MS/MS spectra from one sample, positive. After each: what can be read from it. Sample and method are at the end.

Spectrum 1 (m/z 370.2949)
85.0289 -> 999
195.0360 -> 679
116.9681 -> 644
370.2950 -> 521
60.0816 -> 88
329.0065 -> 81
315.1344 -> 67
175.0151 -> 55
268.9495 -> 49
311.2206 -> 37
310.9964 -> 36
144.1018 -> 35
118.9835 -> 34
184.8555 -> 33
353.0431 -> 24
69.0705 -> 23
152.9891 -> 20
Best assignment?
The ion is C21H40NO4+. This scan alone may not settle the call. RT 2.6 min.

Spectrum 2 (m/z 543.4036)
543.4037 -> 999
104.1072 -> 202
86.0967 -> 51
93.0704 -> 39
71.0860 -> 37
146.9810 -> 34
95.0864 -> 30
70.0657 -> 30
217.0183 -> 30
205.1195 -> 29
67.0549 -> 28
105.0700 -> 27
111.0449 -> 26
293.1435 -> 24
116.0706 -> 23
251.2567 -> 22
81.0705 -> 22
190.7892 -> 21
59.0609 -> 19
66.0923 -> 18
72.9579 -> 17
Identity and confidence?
By mass alone: 116.0706 C5H10NO2+, 105.0700 C8H9+, 104.1072 C5H14NO+, 93.0704 C7H9+, 86.0967 C5H12N+, 81.0705 C6H9+, 71.0860 C5H11+, 70.0657 C4H8N+, 59.0609 C2H7N2+. Commonly read as 104.1072 (choline), 86.0967 (leucine or isoleucine immonium), though other structures fit. No confident formula. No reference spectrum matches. RT 5.2 min.

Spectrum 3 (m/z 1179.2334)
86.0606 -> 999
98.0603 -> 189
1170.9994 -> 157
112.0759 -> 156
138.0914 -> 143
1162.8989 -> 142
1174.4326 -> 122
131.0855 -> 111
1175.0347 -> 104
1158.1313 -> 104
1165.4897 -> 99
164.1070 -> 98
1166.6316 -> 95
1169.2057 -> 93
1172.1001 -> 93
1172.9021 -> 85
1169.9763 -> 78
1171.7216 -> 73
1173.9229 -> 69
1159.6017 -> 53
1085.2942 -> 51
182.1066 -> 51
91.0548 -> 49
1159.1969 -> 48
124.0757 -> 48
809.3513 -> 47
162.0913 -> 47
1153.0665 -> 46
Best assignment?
By mass alone: 164.1070 C10H14NO+, 138.0914 C8H12NO+, 131.0855 C10H11+, 112.0759 C6H10NO+, 98.0603 C5H8NO+, 86.0606 C4H8NO+. No confident formula. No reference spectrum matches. RT 1.6 min.

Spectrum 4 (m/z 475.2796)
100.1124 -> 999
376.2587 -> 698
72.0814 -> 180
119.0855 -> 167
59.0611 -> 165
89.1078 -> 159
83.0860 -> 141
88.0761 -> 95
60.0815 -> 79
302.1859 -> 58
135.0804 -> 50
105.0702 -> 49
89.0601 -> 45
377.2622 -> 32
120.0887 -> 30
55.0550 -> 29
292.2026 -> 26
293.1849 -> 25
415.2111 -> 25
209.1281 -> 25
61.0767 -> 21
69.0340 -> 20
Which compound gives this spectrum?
Candidate ion formulas, none certain: C26H39N2O6+ 0.54. Under C26H39N2O6+: peaks explained: 135.0804 C9H11O+, 119.0855 C9H11+, 105.0702 C8H9+, 100.1124 C6H14N+, 89.1078 C4H13N2+, 88.0761 C4H10NO+, 83.0860 C6H11+, 72.0814 C4H10N+, 60.0815 C3H10N+, 59.0611 C2H7N2+. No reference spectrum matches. RT 2.0 min.

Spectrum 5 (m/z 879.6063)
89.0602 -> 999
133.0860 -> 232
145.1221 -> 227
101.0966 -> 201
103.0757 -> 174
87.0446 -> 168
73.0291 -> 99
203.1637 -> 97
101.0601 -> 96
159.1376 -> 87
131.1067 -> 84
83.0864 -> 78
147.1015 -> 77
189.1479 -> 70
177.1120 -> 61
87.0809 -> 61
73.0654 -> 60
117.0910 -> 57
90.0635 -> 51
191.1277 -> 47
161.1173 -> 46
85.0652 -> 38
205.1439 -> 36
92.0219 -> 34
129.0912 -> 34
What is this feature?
By mass alone: 147.1015 C7H15O3+, 133.0860 C6H13O3+, 131.1067 C7H15O2+, 117.0910 C6H13O2+, 103.0757 C5H11O2+, 101.0966 C6H13O+, 101.0601 C5H9O2+, 89.0602 C4H9O2+, 87.0809 C5H11O+, 87.0446 C4H7O2+, 73.0654 C4H9O+, 73.0291 C3H5O2+. Commonly read as 133.0860 (polyethylene glycol unit), 89.0602 (polyethylene glycol unit), though other structures fit. No confident formula. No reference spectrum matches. RT 2.4 min.

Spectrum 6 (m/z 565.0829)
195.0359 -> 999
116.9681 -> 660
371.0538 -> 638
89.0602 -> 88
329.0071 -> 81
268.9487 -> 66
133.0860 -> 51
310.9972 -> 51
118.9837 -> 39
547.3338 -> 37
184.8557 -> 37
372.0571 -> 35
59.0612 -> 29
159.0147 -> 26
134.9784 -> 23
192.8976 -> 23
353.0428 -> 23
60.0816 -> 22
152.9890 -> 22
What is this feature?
By mass alone: 133.0860 C6H13O3+, 89.0602 C4H9O2+. No confident formula. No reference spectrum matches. RT 6.2 min.

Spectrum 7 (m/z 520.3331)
89.0603 -> 999 <C4H9O2+>
503.3039 -> 505
133.0858 -> 500 <C6H13O3+>
92.0203 -> 150
520.3302 -> 105 <C22H50NO12+ precursor>
177.1118 -> 97 <C8H17O4+>
87.0444 -> 80 <C4H7O2+>
343.7917 -> 50
358.1410 -> 49
204.9920 -> 48
459.8628 -> 44
226.0430 -> 44
64.0077 -> 33
What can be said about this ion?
Tentative composition C22H50NO12+. This spectrum alone may not be enough to confirm it. RT 0.9 min.
Structure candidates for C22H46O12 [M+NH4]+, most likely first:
- undecaethylene glycol, OCCOCCOCCOCCOCCOCCOCCOCCOCCOCCOCCO, p=0.44
- other, p=0.56

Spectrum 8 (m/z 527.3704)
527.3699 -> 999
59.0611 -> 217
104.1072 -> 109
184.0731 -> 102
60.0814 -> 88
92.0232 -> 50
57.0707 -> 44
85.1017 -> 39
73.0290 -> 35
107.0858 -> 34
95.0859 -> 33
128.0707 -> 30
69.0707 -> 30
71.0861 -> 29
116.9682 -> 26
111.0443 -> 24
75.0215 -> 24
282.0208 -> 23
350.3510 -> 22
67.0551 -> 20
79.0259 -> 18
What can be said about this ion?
By mass alone: 128.0707 C6H10NO2+, 111.0443 C6H7O2+, 107.0858 C8H11+, 104.1072 C5H14NO+, 95.0859 C7H11+, 85.1017 C6H13+, 73.0290 C3H5O2+, 71.0861 C5H11+. Commonly read as 104.1072 (choline), though other structures fit. No confident formula. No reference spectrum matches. RT 5.8 min.

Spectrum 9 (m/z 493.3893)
493.3890 -> 999 <C30H53O5+ precursor>
81.0704 -> 588 <C6H9+>
298.3461 -> 582
95.0858 -> 569 <C7H11+>
67.0548 -> 465 <C5H7+>
475.3769 -> 404
109.1014 -> 320 <C8H13+>
195.0362 -> 312
69.0706 -> 311 <C5H9+>
57.0706 -> 287 <C4H9+>
59.0611 -> 286
83.0860 -> 279 <C6H11+>
93.0702 -> 278 <C7H9+>
149.0233 -> 267 <C8H5O3+>
133.1017 -> 248 <C10H13+>
85.1018 -> 169 <C6H13+>
283.2637 -> 154 <C18H35O2+>
299.3480 -> 148
457.3697 -> 144 <C30H49O3+>
161.1326 -> 142 <C12H17+>
97.1018 -> 141 <C7H13+>
92.0192 -> 136
71.0860 -> 134 <C5H11+>
123.1170 -> 123 <C9H15+>
79.0547 -> 115 <C6H7+>
121.1019 -> 112 <C9H13+>
105.0703 -> 109 <C8H9+>
119.0854 -> 107 <C9H11+>
Best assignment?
Likely formula C30H52O5 ([M+H]+, ion C30H53O5+). RT 5.6 min.

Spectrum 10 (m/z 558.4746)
299.2575 -> 999
81.0704 -> 514 <C6H9+>
83.0860 -> 430 <C6H11+>
95.0857 -> 428 <C7H11+>
109.1013 -> 407 <C8H13+>
281.2472 -> 406
69.0705 -> 362 <C5H9+>
67.0547 -> 315 <C5H7+>
97.1016 -> 269 <C7H13+>
263.2365 -> 252
217.0177 -> 239
71.0862 -> 226 <C5H11+>
105.0701 -> 194 <C8H9+>
57.0706 -> 174 <C4H9+>
133.1012 -> 170 <C10H13+>
119.0855 -> 169 <C9H11+>
111.1169 -> 169 <C8H15+>
245.2252 -> 168
93.0703 -> 104 <C7H9+>
123.1168 -> 96 <C9H15+>
55.0549 -> 95 <C4H7+>
107.0857 -> 94 <C8H11+>
161.1321 -> 90 <C12H17+>
121.1010 -> 88 <C9H13+>
147.1167 -> 73 <C11H15+>
151.1113 -> 71 <C10H15O+>
137.1324 -> 70 <C10H17+>
135.1165 -> 70 <C10H15+>
Annotation?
Tentative composition C32H64NO6+. RT 6.4 min.

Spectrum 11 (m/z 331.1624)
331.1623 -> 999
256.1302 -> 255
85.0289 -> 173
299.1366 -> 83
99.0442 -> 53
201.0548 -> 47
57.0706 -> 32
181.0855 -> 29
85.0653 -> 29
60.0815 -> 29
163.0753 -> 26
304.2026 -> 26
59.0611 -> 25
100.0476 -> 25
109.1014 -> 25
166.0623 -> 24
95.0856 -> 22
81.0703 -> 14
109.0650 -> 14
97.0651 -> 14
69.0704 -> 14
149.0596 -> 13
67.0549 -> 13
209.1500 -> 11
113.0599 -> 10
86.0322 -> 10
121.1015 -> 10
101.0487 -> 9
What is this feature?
Precursor loses CH4O to 299.1366. By mass alone: 109.1014 C8H13+, 109.0650 C7H9O+, 99.0442 C5H7O2+, 97.0651 C6H9O+, 95.0856 C7H11+, 85.0653 C5H9O+, 85.0289 C4H5O2+, 81.0703 C6H9+, 69.0704 C5H9+. Commonly read as 85.0289 (the acylcarnitine marker), though other structures fit. No confident formula. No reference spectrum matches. RT 1.9 min.

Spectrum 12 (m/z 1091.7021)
184.0731 -> 999 <C5H15NO4P+>
104.1073 -> 883 <C5H14NO+>
546.3552 -> 448
1091.7017 -> 422 <C56H105N2O14P2+ precursor>
86.0970 -> 285 <C5H12N+>
124.9997 -> 127 <C2H6O4P+>
528.3408 -> 64
92.0239 -> 55
547.3619 -> 46
89.0602 -> 46
Which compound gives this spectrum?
Tentative composition C56H105N2O14P2+. RT 3.6 min.

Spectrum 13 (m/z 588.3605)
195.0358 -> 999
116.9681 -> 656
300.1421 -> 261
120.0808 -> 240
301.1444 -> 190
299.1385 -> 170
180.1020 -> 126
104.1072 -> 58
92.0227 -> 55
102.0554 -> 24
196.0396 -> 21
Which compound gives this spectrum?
By mass alone: 120.0808 C8H10N+, 104.1072 C5H14NO+. Commonly read as 120.0808 (phenylalanine immonium), though other structures fit. No confident formula. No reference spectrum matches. RT 5.2 min.

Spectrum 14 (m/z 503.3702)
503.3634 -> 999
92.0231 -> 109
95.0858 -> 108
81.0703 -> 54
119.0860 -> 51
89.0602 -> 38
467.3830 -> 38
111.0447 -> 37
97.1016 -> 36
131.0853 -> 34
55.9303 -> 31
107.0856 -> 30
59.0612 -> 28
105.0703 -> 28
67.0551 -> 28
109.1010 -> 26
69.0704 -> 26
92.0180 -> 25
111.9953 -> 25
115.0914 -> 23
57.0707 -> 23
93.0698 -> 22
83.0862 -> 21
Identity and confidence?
By mass alone: 119.0860 C9H11+, 111.0447 C6H7O2+, 109.1010 C8H13+, 107.0856 C8H11+, 105.0703 C8H9+, 97.1016 C7H13+, 95.0858 C7H11+, 93.0698 C7H9+, 89.0602 C4H9O2+, 83.0862 C6H11+, 81.0703 C6H9+, 69.0704 C5H9+. Commonly read as 89.0602 (polyethylene glycol unit), though other structures fit. Candidate ion formulas, none certain: C29H52NaO5+ 0.09. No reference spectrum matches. RT 7.3 min.

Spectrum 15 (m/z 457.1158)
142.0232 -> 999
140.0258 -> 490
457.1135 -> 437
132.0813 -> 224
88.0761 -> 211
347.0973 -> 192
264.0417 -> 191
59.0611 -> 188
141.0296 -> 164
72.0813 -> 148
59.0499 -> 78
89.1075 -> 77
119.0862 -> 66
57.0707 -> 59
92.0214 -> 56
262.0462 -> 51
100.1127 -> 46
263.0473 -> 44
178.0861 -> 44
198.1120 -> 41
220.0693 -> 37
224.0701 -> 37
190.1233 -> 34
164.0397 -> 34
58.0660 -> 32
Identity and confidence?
By mass alone: 132.0813 C9H10N+, 119.0862 C9H11+, 89.1075 C4H13N2+, 88.0761 C4H10NO+, 72.0813 C4H10N+. No confident formula. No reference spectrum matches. RT 2.4 min.

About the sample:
Source: Homo sapiens
Mass spectrometer: Q-Exactive MS
Study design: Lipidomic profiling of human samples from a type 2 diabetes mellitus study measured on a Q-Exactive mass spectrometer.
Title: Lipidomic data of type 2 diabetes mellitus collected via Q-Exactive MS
